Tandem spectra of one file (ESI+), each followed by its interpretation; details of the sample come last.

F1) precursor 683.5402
313.2721,559 [C19H37O3+]
314.2749,135
328.2658,42
331.2823,307 [C19H39O4+]
332.2857,67
346.2763,51
348.3108,38
353.2643,999 [C19H38NaO4+]
354.2675,95
What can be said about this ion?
Probably MG 16:0, C19H38O4, as [2M+Na]+. Another ion of the same compound would help confirm this. It comes off at 11.3 min.

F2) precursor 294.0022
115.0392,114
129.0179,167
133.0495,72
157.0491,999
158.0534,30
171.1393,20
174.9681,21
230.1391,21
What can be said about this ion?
Candidate ion formulas, none certain: C7H10N3O6P2+ (score 0.11, explains 74%). Low-mass fragments fit 115.0392 C5H7O3+. It comes off at 1.6 min.

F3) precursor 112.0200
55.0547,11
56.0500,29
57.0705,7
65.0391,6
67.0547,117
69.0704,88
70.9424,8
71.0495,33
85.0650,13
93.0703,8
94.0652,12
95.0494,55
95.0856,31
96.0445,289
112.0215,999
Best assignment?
Unknown. It comes off at 2.2 min.

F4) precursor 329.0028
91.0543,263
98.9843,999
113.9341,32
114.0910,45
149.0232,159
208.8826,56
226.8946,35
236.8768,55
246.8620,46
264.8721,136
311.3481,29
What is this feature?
Candidate ion formulas, none certain: C12H10O9P+ (score 0.12, explains 51%). Low-mass fragments fit 91.0543 C7H7+. Commonly read as 91.0543 (benzyl or tropylium), though other structures fit. It comes off at 2.1 min.

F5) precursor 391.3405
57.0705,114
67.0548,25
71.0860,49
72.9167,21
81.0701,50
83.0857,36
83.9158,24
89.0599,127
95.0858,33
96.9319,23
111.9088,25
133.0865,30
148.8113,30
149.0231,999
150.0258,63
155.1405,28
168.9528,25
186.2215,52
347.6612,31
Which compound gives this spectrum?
Tentative composition C22H47O5+. It comes off at 11.3 min.

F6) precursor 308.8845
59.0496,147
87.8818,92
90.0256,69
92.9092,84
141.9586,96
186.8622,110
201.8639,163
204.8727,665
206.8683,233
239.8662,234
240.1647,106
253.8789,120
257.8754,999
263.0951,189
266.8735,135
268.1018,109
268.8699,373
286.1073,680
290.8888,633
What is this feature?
Neutral losses: C2H2O to 266.8735. Low-mass fragments fit 59.0496 C3H7O+. It comes off at 14.5 min.

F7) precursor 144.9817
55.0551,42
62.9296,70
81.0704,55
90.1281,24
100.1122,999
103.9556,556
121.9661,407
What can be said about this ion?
No annotation. It comes off at 9.0 min.

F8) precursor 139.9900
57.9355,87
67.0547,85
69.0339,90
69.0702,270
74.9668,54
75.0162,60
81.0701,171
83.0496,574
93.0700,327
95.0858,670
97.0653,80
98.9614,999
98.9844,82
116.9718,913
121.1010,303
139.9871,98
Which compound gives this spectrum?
No annotation. It comes off at 9.1 min.

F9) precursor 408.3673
53.0804,53
57.0704,137 [C4H9+]
71.0863,96 [C5H11+]
74.8923,61
89.0601,999
113.9325,96
133.0859,380
214.9880,80
312.3118,78
394.8641,72
405.7552,83
What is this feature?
[M+NH4]+ of C22H46O5; a weak lead is 2-[2-[2-(2-tetradecoxyethoxy)ethoxy]ethoxy]ethanol, CCCCCCCCCCCCCCOCCOCCOCCOCCO or something close to it. Class: Organooxygen compounds. It comes off at 11.2 min.
Ranked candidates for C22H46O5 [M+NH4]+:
- 58% 2-[2-[2-(2-tetradecoxyethoxy)ethoxy]ethoxy]ethanol, CCCCCCCCCCCCCCOCCOCCOCCOCCO
- 42% not listed

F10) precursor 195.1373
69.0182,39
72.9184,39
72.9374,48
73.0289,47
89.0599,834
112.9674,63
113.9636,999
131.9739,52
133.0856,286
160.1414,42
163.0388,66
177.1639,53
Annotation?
Tentative composition C12H19O2+. Another ion of the same compound would help confirm this. Some main peaks are unassigned, so the spectrum may be mixed. It comes off at 10.7 min.

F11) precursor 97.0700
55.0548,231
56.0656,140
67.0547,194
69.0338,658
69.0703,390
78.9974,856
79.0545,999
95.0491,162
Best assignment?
Unknown. It comes off at 7.0 min.

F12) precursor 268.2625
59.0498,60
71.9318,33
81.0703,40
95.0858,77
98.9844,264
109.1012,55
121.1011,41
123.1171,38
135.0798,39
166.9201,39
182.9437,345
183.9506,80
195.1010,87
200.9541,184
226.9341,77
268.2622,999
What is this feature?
Low-mass fragments fit 123.1171 C9H15+, 109.1012 C8H13+, 95.0858 C7H11+, 81.0703 C6H9+, 59.0498 C3H7O+. It comes off at 8.7 min.

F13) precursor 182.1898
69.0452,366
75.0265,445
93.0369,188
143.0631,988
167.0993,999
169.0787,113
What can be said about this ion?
The ion is C12H24N+. Some main peaks are unassigned, so the spectrum may be mixed. It comes off at 13.4 min.

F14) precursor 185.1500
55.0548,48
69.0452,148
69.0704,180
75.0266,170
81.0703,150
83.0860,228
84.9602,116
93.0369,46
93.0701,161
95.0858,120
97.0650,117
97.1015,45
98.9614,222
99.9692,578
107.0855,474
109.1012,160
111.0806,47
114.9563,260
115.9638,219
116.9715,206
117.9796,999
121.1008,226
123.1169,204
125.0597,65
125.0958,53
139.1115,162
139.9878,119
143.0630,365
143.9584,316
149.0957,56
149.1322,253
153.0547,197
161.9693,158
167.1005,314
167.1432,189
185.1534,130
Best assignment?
The ion is C11H21O2+. Some main peaks are unassigned, so the spectrum may be mixed. It comes off at 5.3 min.

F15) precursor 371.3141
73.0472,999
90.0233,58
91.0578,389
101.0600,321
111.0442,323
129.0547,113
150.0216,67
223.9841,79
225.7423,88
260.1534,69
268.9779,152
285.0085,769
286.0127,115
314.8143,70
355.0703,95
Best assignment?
Reads as siloxane background ion. It comes off at 5.1 min.

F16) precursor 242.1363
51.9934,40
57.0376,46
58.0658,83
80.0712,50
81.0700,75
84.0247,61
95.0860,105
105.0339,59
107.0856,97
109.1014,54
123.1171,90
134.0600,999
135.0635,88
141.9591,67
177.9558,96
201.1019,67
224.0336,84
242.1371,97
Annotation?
Candidate ion formulas, none certain: C12H20NO4+ (score 0.09, explains 41%). Low-mass fragments fit 58.0658 C3H8N+. It comes off at 8.7 min.

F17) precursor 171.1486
54.9324,42
57.0705,70 [C4H9+ loss of C5H10N2O]
67.0546,61 [C5H7+ loss of C4H12N2O]
69.0705,637 [C5H9+ loss of C4H10N2O]
71.9068,43
72.0449,365 [C3H6NO+ loss of C6H13N]
72.9376,91
83.0859,233 [C6H11+ loss of C3H8N2O]
89.0712,477 [C3H9N2O+ loss of C6H10]
89.9404,118
93.0702,246 [C7H9+ loss of C2H10N2O]
95.0855,93 [C7H11+ loss of C2H8N2O]
97.0655,52 [C6H9O+ loss of C3H10N2]
107.0858,116 [C8H11+ loss of CH8N2O]
107.9506,76
109.1013,104 [C8H13+ loss of CH6N2O]
111.0807,113 [C7H11O+ loss of C2H8N2]
125.0959,234 [C8H13O+ loss of CH6N2]
130.9662,999
135.1167,94
148.9767,264
153.0912,120
171.1492,911 [precursor]
Identity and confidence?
The ion is C9H19N2O+. It comes off at 9.8 min.

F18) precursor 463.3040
75.0266,70
88.9776,51
90.0225,55
98.9486,56
185.1147,692
186.2215,103
193.0123,999 [C9H5O5+]
305.1376,118 [C17H21O5+ loss of C10H22O]
321.0612,77
349.3089,155 [C23H41O2+ loss of C4H2O4]
Annotation?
Tentative composition C27H43O6+. Class: Benzene and substituted derivatives. It comes off at 13.8 min.

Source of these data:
Organisms in the study include: Bacteria, Fungi
Mass spectrometer: Q Exactive Plus
This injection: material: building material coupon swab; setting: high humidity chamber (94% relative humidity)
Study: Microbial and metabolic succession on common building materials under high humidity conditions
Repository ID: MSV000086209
